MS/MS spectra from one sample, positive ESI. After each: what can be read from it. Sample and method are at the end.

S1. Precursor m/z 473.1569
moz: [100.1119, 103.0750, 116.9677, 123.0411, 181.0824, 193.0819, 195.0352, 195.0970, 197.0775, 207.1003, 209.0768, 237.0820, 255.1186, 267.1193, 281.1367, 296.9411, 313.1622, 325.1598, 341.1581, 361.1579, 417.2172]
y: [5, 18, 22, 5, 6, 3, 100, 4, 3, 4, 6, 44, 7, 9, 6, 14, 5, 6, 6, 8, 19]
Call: Small ions: 103.0750 C5H11O2+, 100.1119 C6H14N+. No confident formula. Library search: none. Observed at 84.8 min.

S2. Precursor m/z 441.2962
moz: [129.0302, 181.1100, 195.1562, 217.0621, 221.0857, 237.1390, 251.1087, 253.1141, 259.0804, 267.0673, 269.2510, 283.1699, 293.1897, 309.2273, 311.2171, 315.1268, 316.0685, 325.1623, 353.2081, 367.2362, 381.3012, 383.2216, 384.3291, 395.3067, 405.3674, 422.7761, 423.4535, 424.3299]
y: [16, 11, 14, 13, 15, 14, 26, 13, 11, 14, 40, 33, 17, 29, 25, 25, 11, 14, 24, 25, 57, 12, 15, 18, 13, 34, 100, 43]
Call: Tentative composition C26H42NaO4+. This ion alone may not settle the call. Observed at 85.0 min.

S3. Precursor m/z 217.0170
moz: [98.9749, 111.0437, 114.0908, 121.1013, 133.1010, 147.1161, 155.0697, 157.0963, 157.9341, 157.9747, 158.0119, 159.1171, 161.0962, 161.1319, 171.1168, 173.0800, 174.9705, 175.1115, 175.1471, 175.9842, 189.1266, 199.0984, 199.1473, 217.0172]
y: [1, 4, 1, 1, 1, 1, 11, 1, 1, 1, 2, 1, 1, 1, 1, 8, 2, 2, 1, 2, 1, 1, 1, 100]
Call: Precursor loses C3H6 to 174.9705. Small ions: 111.0437 C6H7O2+. No confident formula. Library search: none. Observed at 85.2 min.

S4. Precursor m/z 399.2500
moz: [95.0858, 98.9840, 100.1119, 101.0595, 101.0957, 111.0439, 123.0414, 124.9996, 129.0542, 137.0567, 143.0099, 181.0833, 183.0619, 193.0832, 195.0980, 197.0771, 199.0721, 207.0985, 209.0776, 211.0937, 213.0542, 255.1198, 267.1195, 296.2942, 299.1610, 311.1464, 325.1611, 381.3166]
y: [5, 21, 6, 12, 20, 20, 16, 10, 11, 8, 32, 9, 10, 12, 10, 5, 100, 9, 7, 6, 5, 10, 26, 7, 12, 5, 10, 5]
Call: Likely Tri(butoxyethyl)phosphate, CCCCOCCOP(=O)(OCCOCCCC)OCCOCCCC or a close isomer (C18H39O7P, [M+H]+). Likely class: Organic phosphoric acids and derivatives. Observed at 85.5 min.
Peaks:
95.0858 = C7H11+
98.9840 = H4O4P+
101.0595 = C5H9O2+
101.0957 = C6H13O+
111.0439 = C6H7O2+
124.9996 = C2H6O4P+
129.0542 = C6H9O3+
143.0099 = C2H8O5P+
199.0721 = C6H16O5P+
299.1610 = C12H28O6P+
Candidates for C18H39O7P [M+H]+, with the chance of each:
Tri(butoxyethyl)phosphate, CCCCOCCOP(=O)(OCCOCCCC)OCCOCCCC (0.40)
something else (0.60)

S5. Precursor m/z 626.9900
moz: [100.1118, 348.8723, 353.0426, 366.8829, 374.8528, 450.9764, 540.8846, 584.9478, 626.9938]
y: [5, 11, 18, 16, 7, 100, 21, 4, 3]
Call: Likely inorganic or metal-containing ion. Observed at 85.7 min.

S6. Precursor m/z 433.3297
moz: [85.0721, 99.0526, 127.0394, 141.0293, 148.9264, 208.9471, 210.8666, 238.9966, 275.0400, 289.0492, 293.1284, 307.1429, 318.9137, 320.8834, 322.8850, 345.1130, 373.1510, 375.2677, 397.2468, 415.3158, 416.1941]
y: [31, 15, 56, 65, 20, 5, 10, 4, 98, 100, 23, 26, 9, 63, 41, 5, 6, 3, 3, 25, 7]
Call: Small ions: 141.0293 C5H5N2O3+, 127.0394 C6H7O3+. No confident formula. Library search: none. Observed at 85.8 min.

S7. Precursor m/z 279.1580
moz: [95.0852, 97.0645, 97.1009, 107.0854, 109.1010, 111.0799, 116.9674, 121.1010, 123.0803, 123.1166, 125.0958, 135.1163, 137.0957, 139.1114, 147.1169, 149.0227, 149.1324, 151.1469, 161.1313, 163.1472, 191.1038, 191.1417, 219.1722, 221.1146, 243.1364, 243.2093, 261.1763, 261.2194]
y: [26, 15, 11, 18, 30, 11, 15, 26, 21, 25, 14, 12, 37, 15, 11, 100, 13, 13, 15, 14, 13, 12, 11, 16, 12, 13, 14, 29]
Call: C16H23O4+; most likely C16H22O4 as [M+H]+. No structure assigned. Likely class: Benzene and substituted derivatives. Observed at 85.8 min.
Peaks:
95.0852 = C7H11+
97.0645 = C6H9O+
97.1009 = C7H13+
107.0854 = C8H11+
109.1010 = C8H13+
111.0799 = C7H11O+
121.1010 = C9H13+
123.0803 = C8H11O+
123.1166 = C9H15+
125.0958 = C8H13O+
135.1163 = C10H15+
137.0957 = C9H13O+
139.1114 = C9H15O+
147.1169 = C11H15+
149.0227 = C8H5O3+
149.1324 = C11H17+
151.1469 = C11H19+
161.1313 = C12H17+
163.1472 = C12H19+
191.1417 = C13H19O+
243.1364 = C16H19O2+
Candidates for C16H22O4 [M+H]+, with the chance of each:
Dibutyl phthalate, CCCCOC(=O)c1ccccc1C(=O)OCCCC (0.12)
something else (0.88)

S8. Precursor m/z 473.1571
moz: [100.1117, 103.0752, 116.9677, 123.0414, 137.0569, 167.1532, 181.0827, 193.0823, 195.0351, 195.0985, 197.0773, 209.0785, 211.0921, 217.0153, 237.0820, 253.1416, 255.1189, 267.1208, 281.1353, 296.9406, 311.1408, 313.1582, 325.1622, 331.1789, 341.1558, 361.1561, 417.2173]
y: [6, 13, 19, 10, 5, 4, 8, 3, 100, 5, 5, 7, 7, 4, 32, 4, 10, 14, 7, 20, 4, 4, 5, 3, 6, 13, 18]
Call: Small ions: 103.0752 C5H11O2+, 100.1117 C6H14N+. No confident formula. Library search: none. Observed at 85.8 min.

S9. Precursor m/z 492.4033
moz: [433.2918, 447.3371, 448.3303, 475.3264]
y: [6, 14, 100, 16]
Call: Tentative composition C30H54NO4+. This scan alone may not settle the call. Some main peaks are unassigned, so the spectrum may be mixed. Observed at 86.1 min.

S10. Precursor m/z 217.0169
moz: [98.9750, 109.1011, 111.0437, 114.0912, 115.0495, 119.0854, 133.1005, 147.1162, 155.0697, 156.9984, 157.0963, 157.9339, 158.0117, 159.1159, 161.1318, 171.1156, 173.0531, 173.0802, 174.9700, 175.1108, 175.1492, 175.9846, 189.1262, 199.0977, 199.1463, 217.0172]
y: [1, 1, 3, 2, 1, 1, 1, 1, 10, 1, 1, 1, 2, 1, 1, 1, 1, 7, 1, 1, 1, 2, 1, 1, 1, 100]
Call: Precursor loses C3H6 to 174.9700. Small ions: 111.0437 C6H7O2+. No confident formula. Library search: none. Observed at 86.3 min.

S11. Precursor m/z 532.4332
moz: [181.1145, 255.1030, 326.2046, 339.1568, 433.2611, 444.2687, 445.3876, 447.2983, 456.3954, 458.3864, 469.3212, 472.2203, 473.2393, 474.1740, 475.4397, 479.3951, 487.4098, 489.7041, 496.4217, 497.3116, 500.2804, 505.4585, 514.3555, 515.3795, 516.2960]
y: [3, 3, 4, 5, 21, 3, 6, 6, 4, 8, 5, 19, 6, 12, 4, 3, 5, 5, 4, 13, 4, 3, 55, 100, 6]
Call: Tentative composition C33H58NO4+. This scan alone may not settle the call. Some main peaks are unassigned, so the spectrum may be mixed. Observed at 86.7 min.

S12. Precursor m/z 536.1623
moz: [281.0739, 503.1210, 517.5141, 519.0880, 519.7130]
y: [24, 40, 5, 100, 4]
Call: Likely siloxane background ion. This scan alone may not settle the call. Observed at 86.7 min.

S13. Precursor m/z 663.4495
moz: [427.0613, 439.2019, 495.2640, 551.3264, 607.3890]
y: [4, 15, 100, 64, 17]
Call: [M+H]+ of C42H63O4P, probably Tris(2,4-di-tert-butylphenyl)phosphate, CC(C)(C)c1ccc(OP(=O)(Oc2ccc(C(C)(C)C)cc2C(C)(C)C)Oc2ccc(C(C)(C)C)cc2C(C)(C)C)c(C(C)(C)C)c1. Likely class: Organic phosphoric acids and derivatives. Observed at 86.9 min.
Peaks:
439.2019 = C26H32O4P+
495.2640 = C30H40O4P+
551.3264 = C34H48O4P+
607.3890 = C38H56O4P+
Candidates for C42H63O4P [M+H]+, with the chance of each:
Tris(2,4-di-tert-butylphenyl)phosphate, CC(C)(C)c1ccc(OP(=O)(Oc2ccc(C(C)(C)C)cc2C(C)(C)C)Oc2ccc(C(C)(C)C)cc2C(C)(C)C)c(C(C)(C)C)c1 (0.80)
tris(3,5-ditert-butylphenyl) phosphate, CC(C)(C)c1cc(OP(=O)(Oc2cc(C(C)(C)C)cc(C(C)(C)C)c2)Oc2cc(C(C)(C)C)cc(C(C)(C)C)c2)cc(C(C)(C)C)c1 (0.04)
something else (0.16)

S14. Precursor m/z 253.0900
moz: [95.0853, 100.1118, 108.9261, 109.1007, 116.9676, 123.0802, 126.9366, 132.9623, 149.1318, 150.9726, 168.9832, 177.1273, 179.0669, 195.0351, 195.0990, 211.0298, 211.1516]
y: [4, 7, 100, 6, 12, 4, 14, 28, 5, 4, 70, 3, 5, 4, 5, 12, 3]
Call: Small ions: 149.1318 C11H17+, 109.1007 C8H13+. No confident formula. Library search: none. Observed at 87.1 min.

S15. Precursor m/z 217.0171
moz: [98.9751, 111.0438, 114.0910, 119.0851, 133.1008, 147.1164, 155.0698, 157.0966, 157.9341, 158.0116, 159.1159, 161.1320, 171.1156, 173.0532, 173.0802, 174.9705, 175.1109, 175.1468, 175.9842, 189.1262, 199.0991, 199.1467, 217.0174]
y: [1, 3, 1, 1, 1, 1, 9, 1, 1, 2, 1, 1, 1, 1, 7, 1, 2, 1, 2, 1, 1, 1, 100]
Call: Precursor loses C3H6 to 174.9705. Small ions: 111.0438 C6H7O2+. No confident formula. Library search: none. Observed at 87.3 min.

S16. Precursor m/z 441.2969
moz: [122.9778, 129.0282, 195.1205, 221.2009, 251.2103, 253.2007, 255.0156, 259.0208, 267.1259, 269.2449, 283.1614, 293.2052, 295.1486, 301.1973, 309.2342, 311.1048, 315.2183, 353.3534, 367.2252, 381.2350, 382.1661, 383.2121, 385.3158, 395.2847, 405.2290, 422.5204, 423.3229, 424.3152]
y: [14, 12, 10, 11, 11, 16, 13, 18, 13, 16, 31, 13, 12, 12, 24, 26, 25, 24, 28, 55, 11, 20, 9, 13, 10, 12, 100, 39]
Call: Tentative composition C26H42NaO4+. This ion alone may not settle the call. Some main peaks are unassigned, so the spectrum may be mixed. Observed at 87.6 min.

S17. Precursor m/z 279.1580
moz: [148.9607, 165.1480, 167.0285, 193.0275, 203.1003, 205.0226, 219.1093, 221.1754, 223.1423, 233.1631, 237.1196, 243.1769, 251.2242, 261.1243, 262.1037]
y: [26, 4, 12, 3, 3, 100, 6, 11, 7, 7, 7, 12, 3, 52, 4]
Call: Ion formula C16H23O4+; adduct and structure open. This scan alone may not settle the call. Some main peaks are unassigned, so the spectrum may be mixed. Observed at 87.9 min.

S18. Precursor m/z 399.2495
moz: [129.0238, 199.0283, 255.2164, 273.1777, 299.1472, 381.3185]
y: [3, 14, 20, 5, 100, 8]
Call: Ion formula C18H40O7P+; adduct and structure open. This scan alone may not settle the call. Some main peaks are unassigned, so the spectrum may be mixed. Observed at 88.2 min.

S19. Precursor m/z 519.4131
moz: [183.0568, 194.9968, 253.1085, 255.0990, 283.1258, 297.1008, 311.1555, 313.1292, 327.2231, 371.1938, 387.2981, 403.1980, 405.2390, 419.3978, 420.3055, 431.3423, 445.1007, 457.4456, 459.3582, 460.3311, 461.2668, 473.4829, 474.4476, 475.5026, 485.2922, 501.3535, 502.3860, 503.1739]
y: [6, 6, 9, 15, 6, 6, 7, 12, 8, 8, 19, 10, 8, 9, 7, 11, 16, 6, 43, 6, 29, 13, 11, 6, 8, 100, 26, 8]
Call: Tentative composition C31H55N2O4+. Observed at 88.4 min.

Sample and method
Source: Mus musculus
Acquired on: LTQ Orbitrap Velos
This injection: time: 2 days; method: lipidomics LC-MS/MS positive mode, LTQ Orbitrap Velos; material: lung
Title: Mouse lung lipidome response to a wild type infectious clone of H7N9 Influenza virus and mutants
